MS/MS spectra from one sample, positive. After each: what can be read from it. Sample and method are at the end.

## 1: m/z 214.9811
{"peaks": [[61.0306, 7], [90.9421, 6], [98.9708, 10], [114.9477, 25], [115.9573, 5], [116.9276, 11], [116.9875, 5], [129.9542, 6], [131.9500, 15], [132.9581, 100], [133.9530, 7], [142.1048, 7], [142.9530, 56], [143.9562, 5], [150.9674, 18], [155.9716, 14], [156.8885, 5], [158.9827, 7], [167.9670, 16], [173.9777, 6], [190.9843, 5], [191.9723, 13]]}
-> Reads as inorganic or metal-containing ion. Retention 5 s.

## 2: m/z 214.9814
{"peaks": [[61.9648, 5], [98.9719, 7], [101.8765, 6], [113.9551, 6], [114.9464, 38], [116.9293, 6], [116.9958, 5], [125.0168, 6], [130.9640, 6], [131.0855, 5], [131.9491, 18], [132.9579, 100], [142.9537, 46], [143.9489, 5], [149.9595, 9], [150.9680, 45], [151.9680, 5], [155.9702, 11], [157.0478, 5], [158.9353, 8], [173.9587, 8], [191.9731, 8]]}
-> Reads as inorganic or metal-containing ion. Retention 6 s.

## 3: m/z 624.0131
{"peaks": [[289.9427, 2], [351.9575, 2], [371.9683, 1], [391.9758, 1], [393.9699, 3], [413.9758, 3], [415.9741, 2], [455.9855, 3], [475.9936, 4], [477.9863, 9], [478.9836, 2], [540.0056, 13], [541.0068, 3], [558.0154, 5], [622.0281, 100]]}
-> Reads as inorganic or metal-containing ion. A better scan would help confirm this. Retention 6 s.

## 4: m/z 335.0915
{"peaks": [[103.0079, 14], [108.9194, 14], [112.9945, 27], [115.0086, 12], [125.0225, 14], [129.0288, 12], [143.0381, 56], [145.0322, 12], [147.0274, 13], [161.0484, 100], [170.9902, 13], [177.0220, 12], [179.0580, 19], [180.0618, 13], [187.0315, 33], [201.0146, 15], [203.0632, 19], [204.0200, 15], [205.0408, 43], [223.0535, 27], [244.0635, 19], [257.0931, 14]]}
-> Tentative formulas, best first: C12H19N2O7S+, score 0.15. Retention 65 s.

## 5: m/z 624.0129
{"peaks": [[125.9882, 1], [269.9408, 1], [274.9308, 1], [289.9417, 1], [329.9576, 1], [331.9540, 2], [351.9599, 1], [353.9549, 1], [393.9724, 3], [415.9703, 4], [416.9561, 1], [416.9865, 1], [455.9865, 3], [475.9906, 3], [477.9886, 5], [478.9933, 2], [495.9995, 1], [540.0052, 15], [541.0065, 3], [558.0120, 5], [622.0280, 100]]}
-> Reads as inorganic or metal-containing ion. A better scan would help confirm this. Retention 81 s.

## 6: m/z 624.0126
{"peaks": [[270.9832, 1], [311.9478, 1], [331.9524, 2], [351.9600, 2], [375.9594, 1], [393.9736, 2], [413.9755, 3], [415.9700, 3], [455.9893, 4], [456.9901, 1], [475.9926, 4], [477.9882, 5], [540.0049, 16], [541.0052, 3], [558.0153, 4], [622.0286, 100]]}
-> Reads as inorganic or metal-containing ion. A better scan would help confirm this. Retention 83 s.

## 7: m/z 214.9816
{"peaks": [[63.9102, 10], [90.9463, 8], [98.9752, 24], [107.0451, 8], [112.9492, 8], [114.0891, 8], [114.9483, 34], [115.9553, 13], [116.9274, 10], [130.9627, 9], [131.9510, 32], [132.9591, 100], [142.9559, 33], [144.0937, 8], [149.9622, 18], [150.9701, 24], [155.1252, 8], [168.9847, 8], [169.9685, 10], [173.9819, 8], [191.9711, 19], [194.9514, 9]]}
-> Reads as inorganic or metal-containing ion. A better scan would help confirm this. Retention 87 s.

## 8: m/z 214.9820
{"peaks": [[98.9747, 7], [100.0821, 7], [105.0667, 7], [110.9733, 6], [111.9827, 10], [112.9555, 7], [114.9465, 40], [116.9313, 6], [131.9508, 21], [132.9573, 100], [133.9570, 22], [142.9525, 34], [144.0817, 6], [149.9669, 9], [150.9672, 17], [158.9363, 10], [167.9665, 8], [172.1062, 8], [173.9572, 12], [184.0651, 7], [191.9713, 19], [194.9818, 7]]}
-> Reads as inorganic or metal-containing ion. Retention 87 s.

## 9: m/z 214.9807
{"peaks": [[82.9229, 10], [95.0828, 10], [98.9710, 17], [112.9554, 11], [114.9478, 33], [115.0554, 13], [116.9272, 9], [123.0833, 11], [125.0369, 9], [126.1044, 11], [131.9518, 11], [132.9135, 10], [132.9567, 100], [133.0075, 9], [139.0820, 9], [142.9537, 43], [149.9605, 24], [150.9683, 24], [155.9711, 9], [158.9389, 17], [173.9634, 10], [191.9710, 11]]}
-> Reads as inorganic or metal-containing ion. Retention 89 s.

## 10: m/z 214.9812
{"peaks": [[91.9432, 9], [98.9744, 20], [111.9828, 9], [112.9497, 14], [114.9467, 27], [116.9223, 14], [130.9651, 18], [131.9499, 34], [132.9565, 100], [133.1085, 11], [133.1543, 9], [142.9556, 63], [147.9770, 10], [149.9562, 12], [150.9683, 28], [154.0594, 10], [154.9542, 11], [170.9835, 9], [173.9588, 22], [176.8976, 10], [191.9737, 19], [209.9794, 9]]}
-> Reads as inorganic or metal-containing ion. Retention 90 s.

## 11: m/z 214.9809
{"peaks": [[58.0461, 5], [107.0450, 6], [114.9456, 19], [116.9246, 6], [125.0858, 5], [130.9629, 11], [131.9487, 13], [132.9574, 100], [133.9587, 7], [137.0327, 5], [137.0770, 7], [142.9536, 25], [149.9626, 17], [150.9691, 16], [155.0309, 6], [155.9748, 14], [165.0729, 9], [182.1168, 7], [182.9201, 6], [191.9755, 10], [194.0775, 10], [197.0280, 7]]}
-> Reads as inorganic or metal-containing ion. Retention 98 s.

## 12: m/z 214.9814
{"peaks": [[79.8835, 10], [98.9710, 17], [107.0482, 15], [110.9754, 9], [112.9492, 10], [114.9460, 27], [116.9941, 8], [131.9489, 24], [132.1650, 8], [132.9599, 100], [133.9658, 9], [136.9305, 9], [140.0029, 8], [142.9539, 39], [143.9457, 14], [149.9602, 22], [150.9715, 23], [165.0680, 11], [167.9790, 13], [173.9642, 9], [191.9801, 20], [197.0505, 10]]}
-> Reads as inorganic or metal-containing ion. A better scan would help confirm this. Retention 100 s.

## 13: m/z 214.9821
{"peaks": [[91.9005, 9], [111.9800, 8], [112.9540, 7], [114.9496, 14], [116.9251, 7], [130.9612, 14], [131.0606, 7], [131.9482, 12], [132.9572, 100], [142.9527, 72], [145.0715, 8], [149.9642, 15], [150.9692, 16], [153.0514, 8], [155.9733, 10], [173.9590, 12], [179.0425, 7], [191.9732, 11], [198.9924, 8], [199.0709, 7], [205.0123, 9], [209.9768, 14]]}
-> Reads as inorganic or metal-containing ion. Retention 107 s.

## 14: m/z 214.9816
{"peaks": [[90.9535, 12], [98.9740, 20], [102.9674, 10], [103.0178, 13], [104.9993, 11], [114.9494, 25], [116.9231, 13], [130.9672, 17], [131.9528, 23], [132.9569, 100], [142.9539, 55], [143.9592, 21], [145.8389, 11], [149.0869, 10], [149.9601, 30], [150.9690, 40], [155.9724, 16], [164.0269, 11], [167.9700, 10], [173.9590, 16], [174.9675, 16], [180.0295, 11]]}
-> Reads as inorganic or metal-containing ion. A better scan would help confirm this. Retention 111 s.

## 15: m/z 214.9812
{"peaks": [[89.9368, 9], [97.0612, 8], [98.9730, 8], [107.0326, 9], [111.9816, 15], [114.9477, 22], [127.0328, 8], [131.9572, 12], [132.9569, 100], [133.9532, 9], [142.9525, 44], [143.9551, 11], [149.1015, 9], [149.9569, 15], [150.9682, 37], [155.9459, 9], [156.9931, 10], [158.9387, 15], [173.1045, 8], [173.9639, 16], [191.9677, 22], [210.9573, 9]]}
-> Reads as inorganic or metal-containing ion. A better scan would help confirm this. Retention 112 s.

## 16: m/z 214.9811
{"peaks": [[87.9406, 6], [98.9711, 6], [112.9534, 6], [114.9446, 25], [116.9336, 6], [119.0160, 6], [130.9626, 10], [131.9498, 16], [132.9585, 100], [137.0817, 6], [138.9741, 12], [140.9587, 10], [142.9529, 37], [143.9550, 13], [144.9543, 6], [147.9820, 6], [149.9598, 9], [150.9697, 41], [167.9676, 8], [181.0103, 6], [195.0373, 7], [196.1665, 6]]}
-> Reads as inorganic or metal-containing ion. A better scan would help confirm this. Retention 113 s.

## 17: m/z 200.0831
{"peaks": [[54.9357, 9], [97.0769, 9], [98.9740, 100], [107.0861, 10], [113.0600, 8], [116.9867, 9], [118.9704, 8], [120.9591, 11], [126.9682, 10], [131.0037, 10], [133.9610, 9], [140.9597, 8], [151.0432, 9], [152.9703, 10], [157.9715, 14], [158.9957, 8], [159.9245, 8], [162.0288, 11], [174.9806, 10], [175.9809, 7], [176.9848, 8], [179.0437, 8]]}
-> Not annotated. Retention 119 s.

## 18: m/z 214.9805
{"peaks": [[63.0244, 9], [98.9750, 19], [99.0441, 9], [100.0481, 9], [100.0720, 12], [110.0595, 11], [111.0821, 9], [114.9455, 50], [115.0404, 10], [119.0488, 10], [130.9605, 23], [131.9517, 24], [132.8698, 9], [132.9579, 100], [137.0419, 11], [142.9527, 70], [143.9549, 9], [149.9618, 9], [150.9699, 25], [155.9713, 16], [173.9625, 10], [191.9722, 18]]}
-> Reads as inorganic or metal-containing ion. Retention 127 s.

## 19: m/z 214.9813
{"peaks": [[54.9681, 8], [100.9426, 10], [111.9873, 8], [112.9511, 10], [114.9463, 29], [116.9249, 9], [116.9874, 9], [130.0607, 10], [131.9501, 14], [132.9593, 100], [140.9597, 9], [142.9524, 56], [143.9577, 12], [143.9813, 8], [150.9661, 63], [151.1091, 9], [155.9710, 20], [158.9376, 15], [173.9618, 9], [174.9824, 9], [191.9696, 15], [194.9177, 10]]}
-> Reads as inorganic or metal-containing ion. Retention 127 s.

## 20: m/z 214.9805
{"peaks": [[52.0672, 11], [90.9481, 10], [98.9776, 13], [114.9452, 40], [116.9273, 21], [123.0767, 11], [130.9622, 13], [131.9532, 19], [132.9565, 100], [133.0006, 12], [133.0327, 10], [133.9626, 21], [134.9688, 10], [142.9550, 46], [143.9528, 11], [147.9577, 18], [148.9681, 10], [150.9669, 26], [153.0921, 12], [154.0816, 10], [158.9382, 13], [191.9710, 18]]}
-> Reads as inorganic or metal-containing ion. Retention 140 s.

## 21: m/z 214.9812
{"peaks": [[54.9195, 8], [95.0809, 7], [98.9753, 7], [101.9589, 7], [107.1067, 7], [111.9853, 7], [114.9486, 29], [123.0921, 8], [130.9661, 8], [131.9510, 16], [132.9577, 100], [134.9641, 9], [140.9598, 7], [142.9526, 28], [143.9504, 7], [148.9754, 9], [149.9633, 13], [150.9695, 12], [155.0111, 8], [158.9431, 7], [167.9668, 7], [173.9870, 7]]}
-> Reads as inorganic or metal-containing ion. Retention 141 s.

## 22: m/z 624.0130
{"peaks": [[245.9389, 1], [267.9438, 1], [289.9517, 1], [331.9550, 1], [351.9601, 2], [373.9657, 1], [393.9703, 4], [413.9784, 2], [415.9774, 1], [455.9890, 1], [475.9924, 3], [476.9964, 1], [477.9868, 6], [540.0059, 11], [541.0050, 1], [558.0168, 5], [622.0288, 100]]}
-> Reads as inorganic or metal-containing ion. A better scan would help confirm this. Retention 143 s.

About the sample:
Mass spectrometer: impact
Preparation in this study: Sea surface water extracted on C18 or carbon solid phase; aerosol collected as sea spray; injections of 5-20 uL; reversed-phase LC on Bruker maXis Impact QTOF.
Material: sea spray aerosol
Method: injection 10 uL
Extract: aerosol headspace collection
Dataset: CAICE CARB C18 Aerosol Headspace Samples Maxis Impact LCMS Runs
